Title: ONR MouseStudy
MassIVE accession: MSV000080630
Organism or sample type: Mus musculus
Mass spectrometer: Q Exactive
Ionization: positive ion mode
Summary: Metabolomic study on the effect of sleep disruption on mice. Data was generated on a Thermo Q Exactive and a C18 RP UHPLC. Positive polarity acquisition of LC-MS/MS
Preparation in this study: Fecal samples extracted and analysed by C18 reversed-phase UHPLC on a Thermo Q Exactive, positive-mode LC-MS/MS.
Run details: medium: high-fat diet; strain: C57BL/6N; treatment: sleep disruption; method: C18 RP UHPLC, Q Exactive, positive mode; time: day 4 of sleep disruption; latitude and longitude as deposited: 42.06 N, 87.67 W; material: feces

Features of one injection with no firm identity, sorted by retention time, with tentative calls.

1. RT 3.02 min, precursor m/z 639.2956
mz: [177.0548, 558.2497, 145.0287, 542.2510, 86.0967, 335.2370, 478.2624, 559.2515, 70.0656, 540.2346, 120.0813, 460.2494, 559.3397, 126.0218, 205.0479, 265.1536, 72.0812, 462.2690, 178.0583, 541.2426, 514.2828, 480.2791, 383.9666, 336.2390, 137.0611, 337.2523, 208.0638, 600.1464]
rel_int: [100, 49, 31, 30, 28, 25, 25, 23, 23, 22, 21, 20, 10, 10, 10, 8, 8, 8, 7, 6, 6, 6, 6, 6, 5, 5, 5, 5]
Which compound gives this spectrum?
Fragments with one fitting formula: 120.0813 C8H10N+, 86.0967 C5H12N+, 72.0812 C4H10N+, 70.0656 C4H8N+. Commonly read as 120.0813 (phenylalanine immonium), 86.0967 (leucine or isoleucine immonium), 70.0656 (proline immonium), though other structures fit. Formula: undetermined. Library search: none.

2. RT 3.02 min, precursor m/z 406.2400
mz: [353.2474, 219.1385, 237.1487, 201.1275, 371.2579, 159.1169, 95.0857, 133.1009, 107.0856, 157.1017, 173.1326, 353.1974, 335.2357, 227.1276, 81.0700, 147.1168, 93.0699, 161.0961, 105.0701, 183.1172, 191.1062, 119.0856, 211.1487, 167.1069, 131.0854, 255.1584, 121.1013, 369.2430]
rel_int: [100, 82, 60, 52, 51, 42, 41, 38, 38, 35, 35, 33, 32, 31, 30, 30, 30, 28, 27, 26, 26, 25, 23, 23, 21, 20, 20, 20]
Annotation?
Fragments with one fitting formula: 173.1326 C13H17+, 159.1169 C12H15+, 157.1017 C12H13+, 147.1168 C11H15+, 133.1009 C10H13+, 131.0854 C10H11+, 121.1013 C9H13+, 119.0856 C9H11+, 107.0856 C8H11+, 105.0701 C8H9+, 95.0857 C7H11+, 93.0699 C7H9+, 81.0700 C6H9+. Formula: undetermined. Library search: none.

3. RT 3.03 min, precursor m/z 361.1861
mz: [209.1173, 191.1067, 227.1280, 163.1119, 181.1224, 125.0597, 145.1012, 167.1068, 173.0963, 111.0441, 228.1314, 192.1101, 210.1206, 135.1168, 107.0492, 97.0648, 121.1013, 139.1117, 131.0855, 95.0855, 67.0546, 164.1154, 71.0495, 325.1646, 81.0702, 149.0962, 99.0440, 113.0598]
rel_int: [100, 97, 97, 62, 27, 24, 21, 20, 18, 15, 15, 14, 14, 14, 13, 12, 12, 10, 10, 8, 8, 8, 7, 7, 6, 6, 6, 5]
annotation: ["C12H17O3+", "C12H15O2+", "C12H19O4+", "C11H15O+", "C11H17O2+", "C7H9O2+", "C11H13+", "C10H15O2+", "C12H13O+", "C6H7O2+", null, null, null, "C10H15+", "C7H7O+", "C6H9O+", "C9H13+", "C9H15O+", "C10H11+", "C7H11+", "C5H7+", null, "C4H7O+", "C17H25O6+", "C6H9+", "C10H13O+", "C5H7O2+", "C6H9O2+"]
Which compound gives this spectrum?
Ion C17H29O8+, likely [M+H]+ of C17H28O8; structure open.

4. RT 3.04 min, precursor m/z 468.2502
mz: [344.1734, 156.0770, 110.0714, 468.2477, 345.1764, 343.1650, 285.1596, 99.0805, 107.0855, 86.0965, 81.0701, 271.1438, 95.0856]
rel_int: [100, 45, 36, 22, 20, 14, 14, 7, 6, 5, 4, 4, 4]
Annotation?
Fragments with one fitting formula: 107.0855 C8H11+. Ranked ion formulas (unconfirmed): C26H34N3O5+ 0.15. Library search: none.

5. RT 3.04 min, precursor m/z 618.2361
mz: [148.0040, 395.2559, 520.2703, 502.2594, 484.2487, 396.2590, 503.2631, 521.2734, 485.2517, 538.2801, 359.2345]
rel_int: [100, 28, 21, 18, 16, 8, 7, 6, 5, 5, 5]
annotation: [null, null, "C26H43NNaO6S+", null, null, null, null, null, null, "C26H45NNaO7S+", null]
What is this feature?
Tentatively 3-Sulfocholyltaurine, CC(CCC(=O)NCCS(=O)(=O)O)C1CCC2C3C(O)CC4CC(OS(=O)(=O)O)CCC4(C)C3CC(O)C12C or a related isomer (C26H45NO10S2, [M+Na]+). Class: Steroids and steroid derivatives.
Candidates for C26H45NO10S2 [M+Na]+, with the chance of each: 3-Sulfocholyltaurine, CC(CCC(=O)NCCS(=O)(=O)O)C1CCC2C3C(O)CC4CC(OS(=O)(=O)O)CCC4(C)C3CC(O)C12C (0.14); CC(CCC(=O)NCCS(=O)(=O)O)C1CCC2C3C(OS(=O)(=O)O)CC4CC(O)CCC4(C)C3CC(O)C12C (0.09); CC(CCC(=O)NCCS(=O)(=O)O)C1CCC2C3C(OS(=O)(=O)O)C(O)C4CC(O)CCC4(C)C3CCC12C (0.07); other (0.70)

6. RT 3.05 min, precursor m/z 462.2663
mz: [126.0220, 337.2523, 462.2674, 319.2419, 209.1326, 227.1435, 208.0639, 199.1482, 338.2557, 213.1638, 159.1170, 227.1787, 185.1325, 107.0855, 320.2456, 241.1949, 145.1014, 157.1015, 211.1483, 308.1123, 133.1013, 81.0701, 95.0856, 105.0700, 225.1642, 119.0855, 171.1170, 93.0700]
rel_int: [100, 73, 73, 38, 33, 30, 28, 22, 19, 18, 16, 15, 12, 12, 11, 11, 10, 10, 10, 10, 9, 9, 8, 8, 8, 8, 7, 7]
annotation: ["C2H8NO3S+", "C24H33O+", "C26H40NO4S+ precursor", "C24H31+", "C16H17+", "C16H19O+", "C7H14NO4S+", "C15H19+", null, "C16H21+", "C12H15+", "C17H23+", "C14H17+", "C8H11+", null, "C18H25+", "C11H13+", "C12H13+", "C16H19+", null, "C10H13+", "C6H9+", "C7H11+", "C8H9+", "C17H21+", "C9H11+", "C13H15+", "C7H9+"]
Best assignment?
Best ion formula, uncertain: C26H40NO4S+.

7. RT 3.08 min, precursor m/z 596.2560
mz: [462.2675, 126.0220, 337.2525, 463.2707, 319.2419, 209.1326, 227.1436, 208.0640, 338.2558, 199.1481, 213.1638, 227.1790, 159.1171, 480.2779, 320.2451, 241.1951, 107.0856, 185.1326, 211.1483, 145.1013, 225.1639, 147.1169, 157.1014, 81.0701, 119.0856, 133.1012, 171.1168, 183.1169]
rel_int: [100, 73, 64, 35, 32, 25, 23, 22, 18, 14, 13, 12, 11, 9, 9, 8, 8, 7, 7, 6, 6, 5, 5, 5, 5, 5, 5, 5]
annotation: ["C22H40NO9+", "C2H8NO3S+", "C24H33O+", null, "C24H31+", "C16H17+", "C16H19O+", "C7H14NO4S+", null, "C15H19+", "C16H21+", "C17H23+", "C12H15+", "C22H42NO10+", null, "C18H25+", "C8H11+", "C14H17+", "C16H19+", "C11H13+", "C17H21+", "C11H15+", "C12H13+", "C6H9+", "C9H11+", "C10H13+", "C13H15+", "C14H15+"]
Best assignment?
Tentatively 3-Sulfocholyltaurine, CC(CCC(=O)NCCS(=O)(=O)O)C1CCC2C3C(O)CC4CC(OS(=O)(=O)O)CCC4(C)C3CC(O)C12C or a related isomer (C26H45NO10S2, [M+H]+). Class: Steroids and steroid derivatives.
Candidates for C26H45NO10S2 [M+H]+, with the chance of each: 3-Sulfocholyltaurine, CC(CCC(=O)NCCS(=O)(=O)O)C1CCC2C3C(O)CC4CC(OS(=O)(=O)O)CCC4(C)C3CC(O)C12C (0.40); CC(CCC(=O)NCCS(=O)(=O)O)C1CCC2C3C(OS(=O)(=O)O)CC4CC(O)CCC4(C)C3CC(O)C12C (0.13); CC(CCC(=O)NCCS(=O)(=O)O)C1CCC2C3C(OS(=O)(=O)O)C(O)C4CC(O)CCC4(C)C3CCC12C (0.06); other (0.41)

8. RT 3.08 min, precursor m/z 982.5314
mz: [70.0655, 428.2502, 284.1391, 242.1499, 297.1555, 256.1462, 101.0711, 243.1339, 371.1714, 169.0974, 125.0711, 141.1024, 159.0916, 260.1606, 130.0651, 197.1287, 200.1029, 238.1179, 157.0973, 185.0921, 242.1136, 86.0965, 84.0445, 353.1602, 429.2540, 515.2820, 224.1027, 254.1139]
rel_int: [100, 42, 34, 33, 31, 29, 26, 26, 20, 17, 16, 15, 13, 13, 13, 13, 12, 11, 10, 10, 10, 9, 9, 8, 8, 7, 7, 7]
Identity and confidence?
Fragments with one fitting formula: 159.0916 C10H11N2+, 130.0651 C9H8N+, 101.0711 C4H9N2O+, 86.0965 C5H12N+, 84.0445 C4H6NO+, 70.0655 C4H8N+. Commonly read as 70.0655 (proline immonium), though other structures fit. Formula: undetermined. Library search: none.

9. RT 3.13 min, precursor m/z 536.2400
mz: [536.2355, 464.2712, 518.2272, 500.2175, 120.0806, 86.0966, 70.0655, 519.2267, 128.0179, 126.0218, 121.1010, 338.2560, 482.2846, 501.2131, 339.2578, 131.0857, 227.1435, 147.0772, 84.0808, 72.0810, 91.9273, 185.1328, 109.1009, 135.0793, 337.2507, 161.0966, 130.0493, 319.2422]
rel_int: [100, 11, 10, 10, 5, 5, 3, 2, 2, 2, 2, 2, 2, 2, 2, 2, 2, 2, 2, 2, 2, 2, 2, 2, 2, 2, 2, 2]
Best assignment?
Losses from the precursor: H2O to 518.2272, 2 H2O to 500.2175. Fragments with one fitting formula: 131.0857 C10H11+, 121.1010 C9H13+, 120.0806 C8H10N+, 109.1009 C8H13+, 86.0966 C5H12N+, 84.0808 C5H10N+, 72.0810 C4H10N+, 70.0655 C4H8N+. Commonly read as 120.0806 (phenylalanine immonium), 86.0966 (leucine or isoleucine immonium), 84.0808 (lysine or pipecolate immonium), though other structures fit. Formula: undetermined. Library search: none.

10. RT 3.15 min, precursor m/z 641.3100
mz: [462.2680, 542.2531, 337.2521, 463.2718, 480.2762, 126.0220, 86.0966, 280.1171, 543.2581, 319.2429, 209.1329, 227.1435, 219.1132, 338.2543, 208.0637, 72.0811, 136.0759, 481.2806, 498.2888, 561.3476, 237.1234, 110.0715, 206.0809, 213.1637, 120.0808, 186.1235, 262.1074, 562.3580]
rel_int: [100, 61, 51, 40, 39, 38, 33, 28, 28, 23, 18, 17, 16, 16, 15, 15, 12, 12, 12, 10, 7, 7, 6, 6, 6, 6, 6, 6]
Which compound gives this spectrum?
Fragments with one fitting formula: 120.0808 C8H10N+, 86.0966 C5H12N+, 72.0811 C4H10N+. Commonly read as 86.0966 (leucine or isoleucine immonium), though other structures fit. Formula: undetermined. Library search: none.

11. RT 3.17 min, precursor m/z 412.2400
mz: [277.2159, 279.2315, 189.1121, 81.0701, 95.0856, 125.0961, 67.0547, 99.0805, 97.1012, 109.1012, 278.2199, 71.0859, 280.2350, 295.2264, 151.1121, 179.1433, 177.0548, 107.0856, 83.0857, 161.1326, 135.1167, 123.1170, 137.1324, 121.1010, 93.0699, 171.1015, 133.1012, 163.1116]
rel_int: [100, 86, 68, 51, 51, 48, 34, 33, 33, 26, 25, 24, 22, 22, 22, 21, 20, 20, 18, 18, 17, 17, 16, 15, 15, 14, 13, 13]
annotation: [null, null, "C9H17O4+", "C6H9+", "C7H11+", "C8H13O+", "C5H7+", "C6H11O+", "C7H13+", "C8H13+", null, "C5H11+", null, null, "C10H15O+", "C12H19O+", "C10H9O3+", "C8H11+", "C6H11+", "C12H17+", "C10H15+", "C9H15+", "C10H17+", "C9H13+", "C7H9+", "C9H15O3+", "C10H13+", "C11H15O+"]
Annotation?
Ion C18H38NO7S+, likely [M+NH4]+ of C18H34O7S; structure open.

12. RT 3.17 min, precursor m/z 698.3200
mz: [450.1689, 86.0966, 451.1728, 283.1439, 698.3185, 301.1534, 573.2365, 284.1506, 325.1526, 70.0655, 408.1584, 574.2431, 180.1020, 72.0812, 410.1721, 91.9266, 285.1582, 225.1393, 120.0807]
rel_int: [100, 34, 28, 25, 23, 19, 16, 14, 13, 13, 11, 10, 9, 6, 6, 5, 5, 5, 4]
annotation: [null, "C5H12N+", null, null, "C35H48N5O8S+ precursor", null, "C28H37N4O7S+", null, null, "C4H8N+", null, null, "C10H14NO2+", "C4H10N+", null, null, null, null, "C8H10N+"]
What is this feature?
Ion C35H48N5O8S+, likely [M+H]+ of C35H47N5O8S; structure open. A better scan would help confirm this.

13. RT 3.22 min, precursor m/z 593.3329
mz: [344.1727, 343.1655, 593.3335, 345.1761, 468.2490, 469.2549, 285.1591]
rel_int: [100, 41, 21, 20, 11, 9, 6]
annotation: ["C19H24N2O4+•", "C19H23N2O4+", "C33H45N4O6+ precursor", null, "C26H34N3O5+", null, "C17H21N2O2+"]
Identity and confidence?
Ion C33H45N4O6+, likely [M+H]+ of C33H44N4O6; structure open.
Candidates for C33H44N4O6 [M+H]+, with the chance of each: CCC1=C(C)C(Cc2[nH]c(C=C3N=C(CC4NC(=O)C(C)C4CC)C(C)=C3CCC(=O)O)c(CCC(=O)O)c2C)NC1=O (in silico) (0.16); other (0.84)

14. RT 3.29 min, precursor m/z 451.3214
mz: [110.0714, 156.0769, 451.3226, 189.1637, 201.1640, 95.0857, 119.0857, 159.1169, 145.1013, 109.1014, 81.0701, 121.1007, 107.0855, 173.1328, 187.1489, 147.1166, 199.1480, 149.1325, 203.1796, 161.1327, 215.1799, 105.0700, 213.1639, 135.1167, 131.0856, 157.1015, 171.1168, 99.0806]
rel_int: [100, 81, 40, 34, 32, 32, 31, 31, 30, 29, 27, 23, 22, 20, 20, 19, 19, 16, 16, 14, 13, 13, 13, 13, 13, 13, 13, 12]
annotation: [null, null, "C30H43O3+ precursor", "C14H21+", "C15H21+", "C7H11+", "C9H11+", "C12H15+", "C11H13+", "C8H13+", "C6H9+", "C9H13+", "C8H11+", "C13H17+", "C14H19+", "C11H15+", "C15H19+", "C11H17+", "C15H23+", "C12H17+", "C16H23+", "C8H9+", "C16H21+", "C10H15+", "C10H11+", "C12H13+", "C13H15+", "C6H11O+"]
Annotation?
Composition C30H43O3+; not identified further.

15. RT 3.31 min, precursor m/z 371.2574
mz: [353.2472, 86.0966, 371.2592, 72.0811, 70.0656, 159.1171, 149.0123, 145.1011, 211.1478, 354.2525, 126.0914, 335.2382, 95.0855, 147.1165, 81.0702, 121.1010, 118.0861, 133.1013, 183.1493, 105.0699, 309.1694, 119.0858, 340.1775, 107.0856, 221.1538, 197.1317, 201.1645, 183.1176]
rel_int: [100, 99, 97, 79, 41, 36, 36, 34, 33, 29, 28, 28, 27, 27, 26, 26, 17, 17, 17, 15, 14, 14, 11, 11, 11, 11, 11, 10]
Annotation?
Losses from the precursor: H2O to 353.2472, 2 H2O to 335.2382. Fragments with one fitting formula: 159.1171 C12H15+, 147.1165 C11H15+, 145.1011 C11H13+, 133.1013 C10H13+, 121.1010 C9H13+, 119.0858 C9H11+, 118.0861 C5H12NO2+, 107.0856 C8H11+, 105.0699 C8H9+, 95.0855 C7H11+, 86.0966 C5H12N+, 81.0702 C6H9+, 72.0811 C4H10N+, 70.0656 C4H8N+. Commonly read as 86.0966 (leucine or isoleucine immonium), 70.0656 (proline immonium), though other structures fit. Ranked ion formulas (unconfirmed): C18H36N4O2P+ 0.40. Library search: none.

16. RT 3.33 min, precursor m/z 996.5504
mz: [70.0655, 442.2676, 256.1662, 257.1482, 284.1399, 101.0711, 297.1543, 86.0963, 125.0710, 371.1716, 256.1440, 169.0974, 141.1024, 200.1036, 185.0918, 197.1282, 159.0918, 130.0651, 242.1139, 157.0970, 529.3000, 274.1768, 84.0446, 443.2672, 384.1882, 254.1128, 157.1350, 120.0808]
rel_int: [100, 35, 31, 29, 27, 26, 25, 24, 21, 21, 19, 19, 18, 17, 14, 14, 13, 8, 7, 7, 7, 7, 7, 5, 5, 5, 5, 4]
annotation: ["C4H8N+", null, "C12H22N3O3+", null, "C16H18N3O2+", "C4H9N2O+", null, "C5H12N+", "C6H9N2O+", null, "C15H18N3O+", "C8H13N2O2+", "C7H13N2O+", "C8H14N3O3+", "C8H13N2O3+", "C10H17N2O2+", "C10H11N2+", "C9H8N+", null, "C7H13N2O2+", null, null, "C4H6NO+", null, null, null, null, "C8H10N+"]
Identity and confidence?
Ion C48H74N11O12+, likely [M+H]+ of C48H73N11O12; structure open.

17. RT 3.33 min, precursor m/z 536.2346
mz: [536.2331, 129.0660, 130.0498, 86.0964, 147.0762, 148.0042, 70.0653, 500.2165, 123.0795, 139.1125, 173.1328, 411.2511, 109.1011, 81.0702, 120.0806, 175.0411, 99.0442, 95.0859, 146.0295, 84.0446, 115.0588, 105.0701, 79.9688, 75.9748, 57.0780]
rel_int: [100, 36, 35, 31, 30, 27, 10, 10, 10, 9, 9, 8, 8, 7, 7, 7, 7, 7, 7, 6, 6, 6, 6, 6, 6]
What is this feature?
Losses from the precursor: 2 H2O to 500.2165. Fragments with one fitting formula: 173.1328 C13H17+, 147.0762 C5H11N2O3+, 139.1125 C9H15O+, 130.0498 C5H8NO3+, 120.0806 C8H10N+, 109.1011 C8H13+, 105.0701 C8H9+, 95.0859 C7H11+, 86.0964 C5H12N+, 84.0446 C4H6NO+, 81.0702 C6H9+, 70.0653 C4H8N+. Commonly read as 120.0806 (phenylalanine immonium), 86.0964 (leucine or isoleucine immonium), 84.0446 (glutamate or glutamine fragment), though other structures fit. Formula: undetermined. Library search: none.

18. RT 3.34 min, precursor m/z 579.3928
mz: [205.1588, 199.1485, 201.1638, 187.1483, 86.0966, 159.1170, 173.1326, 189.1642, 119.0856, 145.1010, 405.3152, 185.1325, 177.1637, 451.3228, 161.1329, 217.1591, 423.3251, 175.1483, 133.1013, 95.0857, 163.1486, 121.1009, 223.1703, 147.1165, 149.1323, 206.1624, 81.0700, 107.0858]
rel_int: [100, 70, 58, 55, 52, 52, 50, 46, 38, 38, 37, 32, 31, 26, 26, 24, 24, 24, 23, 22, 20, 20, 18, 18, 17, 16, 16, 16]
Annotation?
Fragments with one fitting formula: 173.1326 C13H17+, 163.1486 C12H19+, 161.1329 C12H17+, 159.1170 C12H15+, 149.1323 C11H17+, 147.1165 C11H15+, 145.1010 C11H13+, 133.1013 C10H13+, 121.1009 C9H13+, 119.0856 C9H11+, 107.0858 C8H11+, 95.0857 C7H11+, 86.0966 C5H12N+, 81.0700 C6H9+. Commonly read as 86.0966 (leucine or isoleucine immonium), though other structures fit. Formula: undetermined. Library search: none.

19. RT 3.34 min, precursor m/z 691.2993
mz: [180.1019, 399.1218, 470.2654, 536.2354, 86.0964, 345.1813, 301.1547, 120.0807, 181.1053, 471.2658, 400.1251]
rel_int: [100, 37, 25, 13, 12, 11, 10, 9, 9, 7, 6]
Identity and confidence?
Fragments with one fitting formula: 120.0807 C8H10N+, 86.0964 C5H12N+. Formula: undetermined. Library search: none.
